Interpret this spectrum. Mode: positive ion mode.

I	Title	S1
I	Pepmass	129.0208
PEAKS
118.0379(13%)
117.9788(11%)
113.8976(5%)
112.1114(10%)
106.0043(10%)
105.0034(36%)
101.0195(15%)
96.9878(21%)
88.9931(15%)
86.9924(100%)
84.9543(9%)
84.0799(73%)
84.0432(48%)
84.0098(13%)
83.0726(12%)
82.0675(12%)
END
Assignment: Formula: undetermined. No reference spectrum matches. Eluted at 16 s.

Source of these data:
Organism or sample type: Mus musculus
Instrument: maXis
Study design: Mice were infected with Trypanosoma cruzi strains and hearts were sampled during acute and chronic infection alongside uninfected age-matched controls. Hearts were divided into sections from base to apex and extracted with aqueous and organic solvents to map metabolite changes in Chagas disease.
Material: heart tissue
Health: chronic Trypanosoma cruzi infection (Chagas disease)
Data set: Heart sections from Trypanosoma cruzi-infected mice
